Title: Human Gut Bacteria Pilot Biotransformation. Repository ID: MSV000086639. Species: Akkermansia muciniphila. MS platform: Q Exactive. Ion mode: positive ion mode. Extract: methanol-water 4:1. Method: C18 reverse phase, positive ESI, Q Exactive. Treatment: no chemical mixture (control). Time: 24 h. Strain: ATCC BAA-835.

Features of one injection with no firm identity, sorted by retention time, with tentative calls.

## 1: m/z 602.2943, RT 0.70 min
70.0660	945	C4H8N+
72.0819	151	C4H10N+
84.0454	89	C4H6NO+
84.0816	470	C5H10N+
86.0608	738	C4H8NO+
86.0971	375	C5H12N+
110.0718	349	C5H8N3+
112.0879	135	C5H10N3+
115.0875	200	C5H11N2O+
116.0715	144	C5H10NO2+
127.0876	164	C6H11N2O+
129.1027	999	C6H13N2O+
130.0512	118	C5H8NO3+
143.0815	410	C6H11N2O2+
143.1187	145	C7H15N2O+
147.0766	269	C5H11N2O3+
147.1137	101	C6H15N2O2+
155.0824	107	C7H11N2O2+
158.0935	147	C6H12N3O2+
171.0767	756	C7H11N2O3+
175.1190	300	C6H15N4O2+
186.1248	152	C8H16N3O2+
197.1040	147	C8H13N4O2+
244.1293	354	C10H18N3O4+
300.1206	102
414.1993	149	C17H28N5O7+
432.2109	110	C17H30N5O8+
602.2908	95	precursor
-> Likely formula C23H39N9O10 ([M+H]+, ion C23H40N9O10+).

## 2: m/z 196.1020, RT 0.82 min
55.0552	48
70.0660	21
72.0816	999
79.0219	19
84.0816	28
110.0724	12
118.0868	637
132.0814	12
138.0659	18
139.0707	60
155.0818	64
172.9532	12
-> By mass alone: 118.0868 C5H12NO2+, 72.0816 C4H10N+.

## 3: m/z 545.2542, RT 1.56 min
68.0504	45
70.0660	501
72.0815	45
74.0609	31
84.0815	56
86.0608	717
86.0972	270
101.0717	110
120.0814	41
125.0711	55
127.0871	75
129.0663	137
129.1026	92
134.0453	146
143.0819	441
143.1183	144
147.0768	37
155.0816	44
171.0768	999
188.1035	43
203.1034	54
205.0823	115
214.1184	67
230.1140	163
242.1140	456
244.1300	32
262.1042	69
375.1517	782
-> By mass alone: 171.0768 C7H11N2O3+, 143.1183 C7H15N2O+, 143.0819 C6H11N2O2+, 129.1026 C6H13N2O+, 129.0663 C5H9N2O2+, 127.0871 C6H11N2O+, 125.0711 C6H9N2O+, 101.0717 C4H9N2O+, 86.0972 C5H12N+, 86.0608 C4H8NO+, 84.0815 C5H10N+, 70.0660 C4H8N+. Possible markers: 86.0972 (leucine or isoleucine immonium), 70.0660 (proline immonium).
